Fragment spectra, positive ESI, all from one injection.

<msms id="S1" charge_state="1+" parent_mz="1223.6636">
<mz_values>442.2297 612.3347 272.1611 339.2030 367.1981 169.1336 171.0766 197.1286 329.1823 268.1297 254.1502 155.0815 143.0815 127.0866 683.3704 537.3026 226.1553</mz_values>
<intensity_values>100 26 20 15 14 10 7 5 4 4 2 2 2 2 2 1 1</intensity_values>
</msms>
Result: Fragments with one fitting formula: 171.0766 C7H11N2O3+, 169.1336 C9H17N2O+. No confident formula. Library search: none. Observed at 3.0 min.

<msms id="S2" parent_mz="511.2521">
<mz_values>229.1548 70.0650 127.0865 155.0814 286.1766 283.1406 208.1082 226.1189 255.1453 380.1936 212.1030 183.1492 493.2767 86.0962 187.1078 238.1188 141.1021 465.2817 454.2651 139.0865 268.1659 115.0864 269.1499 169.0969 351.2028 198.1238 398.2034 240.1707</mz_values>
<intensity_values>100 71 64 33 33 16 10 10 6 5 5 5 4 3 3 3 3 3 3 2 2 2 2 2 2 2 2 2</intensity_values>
<label>"C11H21N2O3+" "C4H8N+" "" "" "C13H24N3O4+" "C12H19N4O4+" "C10H14N3O2+" "C10H16N3O3+" "C11H19N4O3+" "C17H26N5O5+ loss of C5H9NO3" "C9H14N3O3+" "C10H19N2O+" "" "" "" "" "" "" "" "" "" "" "" "" "" "" "" ""</label>
</msms>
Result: Tentative composition C22H35N6O8+. Observed at 3.0 min.

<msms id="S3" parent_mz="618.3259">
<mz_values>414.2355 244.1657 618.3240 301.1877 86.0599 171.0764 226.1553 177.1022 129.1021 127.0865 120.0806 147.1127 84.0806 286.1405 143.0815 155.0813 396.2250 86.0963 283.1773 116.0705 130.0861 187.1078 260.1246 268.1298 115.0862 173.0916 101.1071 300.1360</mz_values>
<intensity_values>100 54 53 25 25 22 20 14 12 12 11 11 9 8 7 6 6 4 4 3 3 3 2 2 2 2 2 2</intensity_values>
<label>"C18H32N5O6+" "C11H22N3O3+" "C29H44N7O8+ precursor" "C13H25N4O4+" "C4H8NO+" "C7H11N2O3+" "C11H20N3O2+" "C10H13N2O+" "C6H13N2O+" "" "C8H10N+" "C6H15N2O2+" "C5H10N+" "" "C6H11N2O2+" "" "C18H30N5O5+" "C5H12N+" "" "" "" "" "" "" "" "" "" ""</label>
</msms>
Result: [M+H]+ of C29H43N7O8; probably NCCCCC(NC(=O)C1CCCN1C(=O)CNC(=O)C1CC(O)CN1C(=O)C(Cc1ccccc1)NC(=O)CN)C(=O)O or a near isomer. Likely class: Carboxylic acids and derivatives. Observed at 3.0 min.
Ranked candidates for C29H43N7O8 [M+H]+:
  75% NCCCCC(NC(=O)C1CCCN1C(=O)CNC(=O)C1CC(O)CN1C(=O)C(Cc1ccccc1)NC(=O)CN)C(=O)O
  25% other

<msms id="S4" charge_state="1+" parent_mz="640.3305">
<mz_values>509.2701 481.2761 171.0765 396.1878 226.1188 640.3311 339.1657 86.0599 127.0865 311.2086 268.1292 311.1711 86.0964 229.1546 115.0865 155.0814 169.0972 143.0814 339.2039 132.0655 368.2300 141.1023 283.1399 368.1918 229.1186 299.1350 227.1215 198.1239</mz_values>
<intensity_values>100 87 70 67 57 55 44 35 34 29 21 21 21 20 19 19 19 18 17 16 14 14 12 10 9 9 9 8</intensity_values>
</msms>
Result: Fragments with one fitting formula: 171.0765 C7H11N2O3+, 169.0972 C8H13N2O2+, 143.0814 C6H11N2O2+, 141.1023 C7H13N2O+, 132.0655 C5H10NO3+, 115.0865 C5H11N2O+, 86.0964 C5H12N+, 86.0599 C4H8NO+. No confident formula. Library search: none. Observed at 2.9 min.

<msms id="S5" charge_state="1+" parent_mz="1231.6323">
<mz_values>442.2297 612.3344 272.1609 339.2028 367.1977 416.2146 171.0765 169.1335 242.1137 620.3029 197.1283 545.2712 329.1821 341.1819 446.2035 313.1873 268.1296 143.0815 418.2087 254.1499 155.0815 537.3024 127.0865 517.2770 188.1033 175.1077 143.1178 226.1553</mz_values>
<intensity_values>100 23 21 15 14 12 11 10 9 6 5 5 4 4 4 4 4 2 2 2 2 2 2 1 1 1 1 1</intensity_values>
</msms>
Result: Fragments with one fitting formula: 171.0765 C7H11N2O3+, 169.1335 C9H17N2O+. No confident formula. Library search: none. Observed at 3.0 min.

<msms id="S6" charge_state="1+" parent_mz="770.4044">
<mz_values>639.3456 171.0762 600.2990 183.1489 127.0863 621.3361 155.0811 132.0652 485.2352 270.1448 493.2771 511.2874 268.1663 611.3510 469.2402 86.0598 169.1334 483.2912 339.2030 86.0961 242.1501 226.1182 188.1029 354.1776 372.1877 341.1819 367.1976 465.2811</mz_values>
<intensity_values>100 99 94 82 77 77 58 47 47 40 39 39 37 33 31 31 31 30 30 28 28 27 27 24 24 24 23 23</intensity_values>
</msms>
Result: Fragments with one fitting formula: 171.0762 C7H11N2O3+, 169.1334 C9H17N2O+, 132.0652 C5H10NO3+, 86.0961 C5H12N+, 86.0598 C4H8NO+. No confident formula. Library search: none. Observed at 2.9 min.

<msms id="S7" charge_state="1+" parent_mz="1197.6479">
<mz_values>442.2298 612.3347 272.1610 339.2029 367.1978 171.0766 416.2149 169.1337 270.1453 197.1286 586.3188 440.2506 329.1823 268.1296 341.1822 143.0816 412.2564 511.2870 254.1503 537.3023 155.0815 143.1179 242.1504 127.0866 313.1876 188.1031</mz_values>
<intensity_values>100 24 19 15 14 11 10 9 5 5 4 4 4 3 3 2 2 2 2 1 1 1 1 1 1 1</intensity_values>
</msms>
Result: Fragments with one fitting formula: 171.0766 C7H11N2O3+, 169.1337 C9H17N2O+. No confident formula. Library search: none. Observed at 3.0 min.

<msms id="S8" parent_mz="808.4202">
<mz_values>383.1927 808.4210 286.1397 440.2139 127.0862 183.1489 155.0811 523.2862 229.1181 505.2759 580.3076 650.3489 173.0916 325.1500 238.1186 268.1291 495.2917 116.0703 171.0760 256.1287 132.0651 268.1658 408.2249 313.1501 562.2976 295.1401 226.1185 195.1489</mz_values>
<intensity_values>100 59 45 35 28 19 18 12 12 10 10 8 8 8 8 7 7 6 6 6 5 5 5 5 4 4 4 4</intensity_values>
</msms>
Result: Fragments with one fitting formula: 173.0916 C7H13N2O3+, 171.0760 C7H11N2O3+, 132.0651 C5H10NO3+, 116.0703 C5H10NO2+. No confident formula. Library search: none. Observed at 3.0 min.

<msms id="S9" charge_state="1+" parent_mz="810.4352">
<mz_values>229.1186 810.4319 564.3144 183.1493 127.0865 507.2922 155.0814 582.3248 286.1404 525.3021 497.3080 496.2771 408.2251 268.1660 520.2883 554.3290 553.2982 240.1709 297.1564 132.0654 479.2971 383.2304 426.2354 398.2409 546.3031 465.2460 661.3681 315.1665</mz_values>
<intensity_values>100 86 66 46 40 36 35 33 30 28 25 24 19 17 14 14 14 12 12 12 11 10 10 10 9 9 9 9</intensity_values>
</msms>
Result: Fragments with one fitting formula: 132.0654 C5H10NO3+. No confident formula. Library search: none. Observed at 3.0 min.

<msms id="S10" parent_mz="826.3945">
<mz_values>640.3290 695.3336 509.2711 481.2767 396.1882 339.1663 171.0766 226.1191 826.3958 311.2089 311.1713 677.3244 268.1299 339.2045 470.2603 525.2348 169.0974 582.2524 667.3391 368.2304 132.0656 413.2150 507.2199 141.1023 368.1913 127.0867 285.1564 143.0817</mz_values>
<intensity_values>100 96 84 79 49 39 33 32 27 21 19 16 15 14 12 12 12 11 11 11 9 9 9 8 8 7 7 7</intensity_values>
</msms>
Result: Fragments with one fitting formula: 171.0766 C7H11N2O3+, 169.0974 C8H13N2O2+, 143.0817 C6H11N2O2+, 141.1023 C7H13N2O+, 132.0656 C5H10NO3+. No confident formula. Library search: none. Observed at 2.9 min.

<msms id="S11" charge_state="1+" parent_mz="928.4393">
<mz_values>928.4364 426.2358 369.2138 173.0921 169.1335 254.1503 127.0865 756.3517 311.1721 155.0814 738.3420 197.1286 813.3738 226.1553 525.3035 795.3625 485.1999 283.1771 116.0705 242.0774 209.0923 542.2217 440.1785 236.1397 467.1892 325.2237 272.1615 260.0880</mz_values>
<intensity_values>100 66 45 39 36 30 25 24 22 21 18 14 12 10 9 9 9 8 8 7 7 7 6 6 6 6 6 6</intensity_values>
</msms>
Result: Fragments with one fitting formula: 173.0921 C7H13N2O3+, 169.1335 C9H17N2O+, 116.0705 C5H10NO2+. No confident formula. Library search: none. Observed at 3.0 min.

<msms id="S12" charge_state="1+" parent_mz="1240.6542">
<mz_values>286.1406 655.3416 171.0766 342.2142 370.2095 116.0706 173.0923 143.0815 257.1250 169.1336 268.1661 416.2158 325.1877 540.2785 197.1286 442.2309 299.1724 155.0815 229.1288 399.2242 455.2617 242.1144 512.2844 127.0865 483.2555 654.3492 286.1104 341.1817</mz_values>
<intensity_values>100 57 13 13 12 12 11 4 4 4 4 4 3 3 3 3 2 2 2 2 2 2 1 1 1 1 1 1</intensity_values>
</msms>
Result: Fragments with one fitting formula: 173.0923 C7H13N2O3+, 171.0766 C7H11N2O3+, 116.0706 C5H10NO2+. No confident formula. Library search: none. Observed at 2.9 min.

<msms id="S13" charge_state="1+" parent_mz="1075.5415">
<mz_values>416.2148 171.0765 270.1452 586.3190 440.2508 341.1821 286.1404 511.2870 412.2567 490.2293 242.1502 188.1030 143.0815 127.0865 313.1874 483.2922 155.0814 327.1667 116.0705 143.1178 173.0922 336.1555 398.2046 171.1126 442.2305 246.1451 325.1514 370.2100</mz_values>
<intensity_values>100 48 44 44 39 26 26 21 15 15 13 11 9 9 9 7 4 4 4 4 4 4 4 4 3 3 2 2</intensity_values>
<label>"" "C7H11N2O3+" "" "" "" "" "" "" "" "" "C11H20N3O3+" "C7H14N3O3+" "C6H11N2O2+" "" "" "" "" "" "" "" "" "" "" "" "" "" "" ""</label>
</msms>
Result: Likely formula C23H38N6O8 ([2M+Na]+, ion C46H76N12NaO16+). This ion alone may not settle the call. Observed at 2.9 min.

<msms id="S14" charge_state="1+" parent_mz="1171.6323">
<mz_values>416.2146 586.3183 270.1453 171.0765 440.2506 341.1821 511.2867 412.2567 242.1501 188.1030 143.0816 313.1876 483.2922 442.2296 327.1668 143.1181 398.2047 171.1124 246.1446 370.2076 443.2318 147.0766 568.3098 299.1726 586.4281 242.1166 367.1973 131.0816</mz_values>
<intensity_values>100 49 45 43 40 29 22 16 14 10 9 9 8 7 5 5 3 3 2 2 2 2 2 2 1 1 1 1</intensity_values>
<label>"" "" "" "C7H11N2O3+" "" "" "" "" "C11H20N3O3+" "C7H14N3O3+" "C6H11N2O2+" "" "" "" "" "C7H15N2O+" "" "" "" "" "" "" "" "" "" "" "" ""</label>
</msms>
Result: Likely formula C25H43N7O9 ([2M+H]+, ion C50H87N14O18+). This ion alone may not settle the call. Observed at 3.0 min.

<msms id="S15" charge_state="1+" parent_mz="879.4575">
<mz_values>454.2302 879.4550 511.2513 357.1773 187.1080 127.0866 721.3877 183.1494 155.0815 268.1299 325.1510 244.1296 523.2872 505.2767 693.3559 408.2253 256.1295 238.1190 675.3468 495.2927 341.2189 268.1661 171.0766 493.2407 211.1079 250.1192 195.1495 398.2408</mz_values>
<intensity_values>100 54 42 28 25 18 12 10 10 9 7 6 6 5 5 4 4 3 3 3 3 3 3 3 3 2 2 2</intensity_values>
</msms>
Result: No confident formula. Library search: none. Observed at 3.0 min.

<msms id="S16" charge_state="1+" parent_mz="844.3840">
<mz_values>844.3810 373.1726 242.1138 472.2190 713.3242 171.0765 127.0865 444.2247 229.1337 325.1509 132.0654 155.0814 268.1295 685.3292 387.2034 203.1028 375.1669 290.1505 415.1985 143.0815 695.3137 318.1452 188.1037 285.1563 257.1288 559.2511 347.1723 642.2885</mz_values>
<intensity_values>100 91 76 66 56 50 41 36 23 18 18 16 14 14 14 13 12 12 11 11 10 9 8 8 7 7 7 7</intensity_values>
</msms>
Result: Fragments with one fitting formula: 171.0765 C7H11N2O3+, 143.0815 C6H11N2O2+, 132.0654 C5H10NO3+. No confident formula. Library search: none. Observed at 3.0 min.

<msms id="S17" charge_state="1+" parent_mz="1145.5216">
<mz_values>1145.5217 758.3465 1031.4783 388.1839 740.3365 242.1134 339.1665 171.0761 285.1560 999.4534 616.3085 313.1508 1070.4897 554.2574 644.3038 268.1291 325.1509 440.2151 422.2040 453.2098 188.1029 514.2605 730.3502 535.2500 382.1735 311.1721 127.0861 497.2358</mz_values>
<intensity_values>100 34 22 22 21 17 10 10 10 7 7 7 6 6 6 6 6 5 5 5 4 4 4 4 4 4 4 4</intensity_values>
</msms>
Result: Losses from the precursor: C2H5NO2 to 1070.4897. Fragments with one fitting formula: 171.0761 C7H11N2O3+. No confident formula. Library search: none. Observed at 3.0 min.

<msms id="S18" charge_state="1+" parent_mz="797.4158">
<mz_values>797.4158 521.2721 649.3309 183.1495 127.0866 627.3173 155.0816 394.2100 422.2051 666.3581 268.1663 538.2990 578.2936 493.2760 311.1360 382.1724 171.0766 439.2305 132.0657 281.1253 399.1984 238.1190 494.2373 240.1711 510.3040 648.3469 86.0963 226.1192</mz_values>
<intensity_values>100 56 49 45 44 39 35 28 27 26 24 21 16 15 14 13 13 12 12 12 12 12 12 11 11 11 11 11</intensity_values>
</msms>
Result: Fragments with one fitting formula: 171.0766 C7H11N2O3+, 132.0657 C5H10NO3+, 86.0963 C5H12N+. No confident formula. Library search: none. Observed at 2.9 min.

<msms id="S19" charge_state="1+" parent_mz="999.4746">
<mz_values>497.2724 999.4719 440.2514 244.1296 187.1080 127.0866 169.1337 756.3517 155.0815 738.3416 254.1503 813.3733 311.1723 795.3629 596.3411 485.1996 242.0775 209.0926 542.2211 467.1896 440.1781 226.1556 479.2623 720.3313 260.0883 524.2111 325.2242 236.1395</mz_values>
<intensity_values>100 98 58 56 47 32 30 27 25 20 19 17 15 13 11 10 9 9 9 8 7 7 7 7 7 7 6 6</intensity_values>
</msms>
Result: Fragments with one fitting formula: 169.1337 C9H17N2O+. No confident formula. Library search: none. Observed at 3.0 min.

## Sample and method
Sample origin: Burkholderia
Mass spectrometer: Orbitrap ID-X
Extract: XAD resin
Medium: 2S4G
Method: Orbitrap ID-X LC-MS/MS
Data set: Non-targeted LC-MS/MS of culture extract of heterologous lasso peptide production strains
Tags: Lasso Peptides, Heterologous Production, Natural Products
